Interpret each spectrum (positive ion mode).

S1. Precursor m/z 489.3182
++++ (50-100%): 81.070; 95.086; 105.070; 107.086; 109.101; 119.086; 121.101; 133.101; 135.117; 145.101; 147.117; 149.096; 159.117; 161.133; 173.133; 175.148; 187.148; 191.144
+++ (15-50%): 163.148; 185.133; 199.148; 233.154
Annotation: Fragments with one fitting formula: 173.133 C13H17+, 163.148 C12H19+, 161.133 C12H17+, 159.117 C12H15+, 149.096 C10H13O+, 147.117 C11H15+, 145.101 C11H13+, 135.117 C10H15+, 119.086 C9H11+, 109.101 C8H13+, 107.086 C8H11+, 105.070 C8H9+, 95.086 C7H11+, 81.070 C6H9+. Candidate ion formulas, none certain: C24H45N2O8+ (100% of fragment height). RT 4.5 min.

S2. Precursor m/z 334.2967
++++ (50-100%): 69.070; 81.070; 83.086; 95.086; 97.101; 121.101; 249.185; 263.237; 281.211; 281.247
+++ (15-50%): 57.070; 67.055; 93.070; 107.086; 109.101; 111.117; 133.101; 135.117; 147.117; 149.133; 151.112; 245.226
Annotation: The ion is C18H40NO4+. RT 4.5 min.
Fragment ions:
  281.247: C18H33O2+
  263.237: C18H31O+
  245.226: C18H29+
  151.112: C10H15O+
  149.133: C11H17+
  147.117: C11H15+
  135.117: C10H15+
  111.117: C8H15+
  109.101: C8H13+
  107.086: C8H11+
  97.101: C7H13+
  95.086: C7H11+
  93.070: C7H9+
  83.086: C6H11+
  81.070: C6H9+
  69.070: C5H9+
  67.055: C5H7+
  57.070: C4H9+

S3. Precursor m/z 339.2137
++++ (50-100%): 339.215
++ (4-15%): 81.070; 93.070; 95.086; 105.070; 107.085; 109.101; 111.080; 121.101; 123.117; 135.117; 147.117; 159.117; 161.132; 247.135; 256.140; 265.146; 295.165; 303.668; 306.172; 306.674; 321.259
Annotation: Ion C17H32NaO5+, likely [M+Na]+ of C17H32O5; structure open. This ion alone may not settle the call. RT 4.6 min.
Fragment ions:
  339.215: precursor
  161.132: C12H17+
  159.117: C12H15+
  147.117: C11H15+
  135.117: C10H15+
  123.117: C9H15+
  111.080: C7H11O+
  109.101: C8H13+
  107.085: C8H11+
  105.070: C8H9+
  95.086: C7H11+
  93.070: C7H9+
  81.070: C6H9+

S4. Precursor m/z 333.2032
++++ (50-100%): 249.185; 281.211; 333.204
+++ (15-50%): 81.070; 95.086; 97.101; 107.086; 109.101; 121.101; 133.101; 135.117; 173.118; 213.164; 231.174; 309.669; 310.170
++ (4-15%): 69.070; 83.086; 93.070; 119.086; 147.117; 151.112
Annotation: Ion formula probably C18H30NaO4+. This scan alone may not settle the call. RT 4.5 min.
Fragment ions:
  333.204: precursor
  281.211: C17H29O3+
  249.185: C16H25O2+
  231.174: C16H23O+
  213.164: C16H21+
  173.118: C9H17O3+
  151.112: C10H15O+
  147.117: C11H15+
  135.117: C10H15+
  119.086: C9H11+
  109.101: C8H13+
  107.086: C8H11+
  97.101: C7H13+
  95.086: C7H11+
  93.070: C7H9+
  83.086: C6H11+
  81.070: C6H9+
  69.070: C5H9+

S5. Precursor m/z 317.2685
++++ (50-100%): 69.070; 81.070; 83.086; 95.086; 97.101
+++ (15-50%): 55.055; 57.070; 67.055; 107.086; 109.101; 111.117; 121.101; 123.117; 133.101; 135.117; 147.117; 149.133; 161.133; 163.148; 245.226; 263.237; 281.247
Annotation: Likely 9,10-Dihydroxystearic acid, CCCCCCCCC(O)C(O)CCCCCCCC(=O)O or a close isomer (C18H36O4, [M+H]+). Class: Fatty Acyls. RT 4.5 min.
Fragment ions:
  281.247: C18H33O2+
  263.237: C18H31O+
  245.226: C18H29+
  163.148: C12H19+
  161.133: C12H17+
  149.133: C11H17+
  147.117: C11H15+
  135.117: C10H15+
  123.117: C9H15+
  111.117: C8H15+
  109.101: C8H13+
  107.086: C8H11+
  97.101: C7H13+
  95.086: C7H11+
  83.086: C6H11+
  81.070: C6H9+
  69.070: C5H9+
  67.055: C5H7+
  57.070: C4H9+
  55.055: C4H7+

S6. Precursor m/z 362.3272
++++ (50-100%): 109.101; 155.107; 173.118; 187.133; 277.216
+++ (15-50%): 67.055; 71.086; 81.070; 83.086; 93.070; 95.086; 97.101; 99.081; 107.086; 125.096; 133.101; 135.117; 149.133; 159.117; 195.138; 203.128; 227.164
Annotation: Fragments with one fitting formula: 159.117 C12H15+, 149.133 C11H17+, 135.117 C10H15+, 109.101 C8H13+, 107.086 C8H11+, 97.101 C7H13+, 95.086 C7H11+, 93.070 C7H9+, 83.086 C6H11+, 81.070 C6H9+, 71.086 C5H11+, 67.055 C5H7+. RT 4.5 min.

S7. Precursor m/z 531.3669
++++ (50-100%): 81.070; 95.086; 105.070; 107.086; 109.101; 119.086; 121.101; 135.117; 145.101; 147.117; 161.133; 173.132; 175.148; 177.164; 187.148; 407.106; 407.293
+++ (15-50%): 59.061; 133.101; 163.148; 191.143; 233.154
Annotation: Fragments with one fitting formula: 173.132 C13H17+, 163.148 C12H19+, 161.133 C12H17+, 147.117 C11H15+, 145.101 C11H13+, 135.117 C10H15+, 119.086 C9H11+, 109.101 C8H13+, 107.086 C8H11+, 105.070 C8H9+, 95.086 C7H11+, 81.070 C6H9+, 59.061 C2H7N2+. RT 4.6 min.

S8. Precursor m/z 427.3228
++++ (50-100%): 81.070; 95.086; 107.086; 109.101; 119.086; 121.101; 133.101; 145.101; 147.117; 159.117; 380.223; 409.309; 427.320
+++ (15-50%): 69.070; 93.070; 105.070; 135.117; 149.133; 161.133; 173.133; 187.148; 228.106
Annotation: Fragments with one fitting formula: 173.133 C13H17+, 161.133 C12H17+, 159.117 C12H15+, 149.133 C11H17+, 147.117 C11H15+, 145.101 C11H13+, 135.117 C10H15+, 119.086 C9H11+, 109.101 C8H13+, 107.086 C8H11+, 105.070 C8H9+, 95.086 C7H11+, 93.070 C7H9+, 81.070 C6H9+, 69.070 C5H9+. RT 4.5 min.

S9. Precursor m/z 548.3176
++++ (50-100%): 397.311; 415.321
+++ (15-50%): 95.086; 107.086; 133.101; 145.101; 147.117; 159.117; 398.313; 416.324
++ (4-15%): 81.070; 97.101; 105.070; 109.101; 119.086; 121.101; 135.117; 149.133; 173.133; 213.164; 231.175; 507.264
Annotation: Fragments with one fitting formula: 173.133 C13H17+, 159.117 C12H15+, 149.133 C11H17+, 147.117 C11H15+, 145.101 C11H13+, 135.117 C10H15+, 119.086 C9H11+, 109.101 C8H13+, 107.086 C8H11+, 105.070 C8H9+, 97.101 C7H13+, 95.086 C7H11+, 81.070 C6H9+. Candidate ion formulas, none certain: C28H47NNaO8+ (100% of fragment height). RT 4.6 min.

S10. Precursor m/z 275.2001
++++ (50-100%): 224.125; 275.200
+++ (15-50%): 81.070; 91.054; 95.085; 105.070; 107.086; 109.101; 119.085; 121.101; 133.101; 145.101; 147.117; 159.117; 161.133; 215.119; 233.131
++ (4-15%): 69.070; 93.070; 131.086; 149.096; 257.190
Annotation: The ion is C18H27O2+. RT 4.5 min.
Fragment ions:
  275.200: precursor
  257.190: C18H25O+
  161.133: C12H17+
  159.117: C12H15+
  149.096: C10H13O+
  147.117: C11H15+
  145.101: C11H13+
  131.086: C10H11+
  119.085: C9H11+
  109.101: C8H13+
  107.086: C8H11+
  105.070: C8H9+
  95.085: C7H11+
  93.070: C7H9+
  91.054: C7H7+
  81.070: C6H9+
  69.070: C5H9+

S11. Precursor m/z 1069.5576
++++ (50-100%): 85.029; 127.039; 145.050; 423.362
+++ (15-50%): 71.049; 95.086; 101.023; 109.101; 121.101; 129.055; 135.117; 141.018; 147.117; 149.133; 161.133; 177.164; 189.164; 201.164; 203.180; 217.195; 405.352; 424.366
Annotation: Likely Soyasaponin bg, CC1=C(O)C(=O)CC(OC2CC(C)(C)CC3C4=CCC5C6(C)CCC(OC7OC(C(=O)O)C(O)C(O)C7OC7OC(CO)C(O)C(O)C7OC7OC(C)C(O)C(O)C7O)C(C)(CO)C6CCC5(C)C4(C)CCC23C)O1 or a close isomer (C54H84O21, [M+H]+). RT 4.6 min.
Fragment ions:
  423.362: C30H47O+
  405.352: C30H45+
  217.195: C16H25+
  203.180: C15H23+
  201.164: C15H21+
  189.164: C14H21+
  177.164: C13H21+
  161.133: C12H17+
  149.133: C11H17+
  147.117: C11H15+
  145.050: C6H9O4+
  141.018: C6H5O4+
  135.117: C10H15+
  129.055: C6H9O3+
  127.039: C6H7O3+
  109.101: C8H13+
  101.023: C4H5O3+
  95.086: C7H11+
  85.029: C4H5O2+
  71.049: C4H7O+
Candidates, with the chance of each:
  Soyasaponin bg, CC1=C(O)C(=O)CC(OC2CC(C)(C)CC3C4=CCC5C6(C)CCC(OC7OC(C(=O)O)C(O)C(O)C7OC7OC(CO)C(O)C(O)C7OC7OC(C)C(O)C(O)C7O)C(C)(CO)C6CCC5(C)C4(C)CCC23C)O1 as [M+H]+: 0.21
  Primulic acid, CC1OC(OC2C(OC3CCC4(C)C(CCC5(C)C4CC=C4C6CC(C)(C)CCC6(CO)C(O)CC45C)C3(C)C)OC(C(=O)O)C(OC3OC(COC4OC(CO)C(O)C(O)C4O)C(O)C(O)C3O)C2O)C(O)C(O)C1O as [M+H-2H2O]+: 0.03
  not listed: 0.76

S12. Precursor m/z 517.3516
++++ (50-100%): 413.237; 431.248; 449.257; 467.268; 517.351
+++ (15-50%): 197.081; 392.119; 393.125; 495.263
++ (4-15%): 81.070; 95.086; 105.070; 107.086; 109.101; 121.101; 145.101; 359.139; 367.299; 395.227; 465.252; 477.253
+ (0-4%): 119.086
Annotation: Ion formula probably C31H49O6+. This scan alone may not settle the call. Much of the strong signal is not assigned to this ion. RT 4.5 min.

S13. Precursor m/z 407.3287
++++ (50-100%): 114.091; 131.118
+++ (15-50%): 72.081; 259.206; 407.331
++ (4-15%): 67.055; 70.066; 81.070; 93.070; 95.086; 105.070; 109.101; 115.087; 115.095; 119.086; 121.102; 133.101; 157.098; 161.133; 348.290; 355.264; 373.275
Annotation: Ion C24H43N2O3+, likely [M+H]+ of C24H42N2O3; structure open. RT 4.6 min.
Fragment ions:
  407.331: precursor
  348.290: C22H38NO2+
  259.206: C18H27O+
  161.133: C12H17+
  157.098: C7H13N2O2+
  131.118: C6H15N2O+
  119.086: C9H11+
  115.087: C5H11N2O+
  114.091: C6H12NO+
  109.101: C8H13+
  105.070: C8H9+
  95.086: C7H11+
  93.070: C7H9+
  81.070: C6H9+
  72.081: C4H10N+
  70.066: C4H8N+
  67.055: C5H7+

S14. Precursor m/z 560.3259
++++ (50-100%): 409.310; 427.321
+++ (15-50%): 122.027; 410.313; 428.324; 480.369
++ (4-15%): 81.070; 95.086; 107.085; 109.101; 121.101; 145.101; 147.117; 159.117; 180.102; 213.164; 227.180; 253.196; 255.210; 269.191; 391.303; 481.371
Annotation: Ion formula probably C28H50NO8S+. RT 4.4 min.

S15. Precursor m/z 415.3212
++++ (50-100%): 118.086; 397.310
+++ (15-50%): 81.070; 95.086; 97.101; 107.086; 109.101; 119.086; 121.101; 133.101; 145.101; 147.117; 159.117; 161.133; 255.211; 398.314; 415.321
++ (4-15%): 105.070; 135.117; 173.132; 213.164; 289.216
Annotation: Likely trihydroxycholestanoic acid, CC(CCCC(C)C1CCC2C3C(O)CC4CC(O)CCC4(C)C3CC(O)C12C)C(=O)O or a close isomer (C27H46O5, [M+H-2H2O]+). Class: Steroids and steroid derivatives. RT 4.5 min.
Fragment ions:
  415.321: precursor
  397.310: C27H41O2+
  289.216: C19H29O2+
  255.211: C19H27+
  213.164: C16H21+
  173.132: C13H17+
  161.133: C12H17+
  159.117: C12H15+
  147.117: C11H15+
  145.101: C11H13+
  135.117: C10H15+
  119.086: C9H11+
  109.101: C8H13+
  107.086: C8H11+
  105.070: C8H9+
  97.101: C7H13+
  95.086: C7H11+
  81.070: C6H9+
Candidates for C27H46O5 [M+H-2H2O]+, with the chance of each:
  trihydroxycholestanoic acid, CC(CCCC(C)C1CCC2C3C(O)CC4CC(O)CCC4(C)C3CC(O)C12C)C(=O)O: 0.20
  CC(CCCC(C)C1CC(O)C2C3C(O)CC4CC(O)CCC4(C)C3CCC12C)C(=O)O: 0.06
  CCC1C(O)C2C(CC(O)C3(C)C(C(C)CC(C)C(=O)O)CCC23)C2(C)CCC(O)CC12: 0.04
  not listed: 0.70

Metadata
Organism or sample type: Mus musculus
MS platform: Q Exactive
Preparation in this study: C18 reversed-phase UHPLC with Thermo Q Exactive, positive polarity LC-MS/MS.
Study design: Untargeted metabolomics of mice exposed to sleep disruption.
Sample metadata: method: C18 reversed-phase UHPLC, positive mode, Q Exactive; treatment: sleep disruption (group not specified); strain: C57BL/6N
Study: ONR MouseStudy
Keywords: Sleep disruption
MassIVE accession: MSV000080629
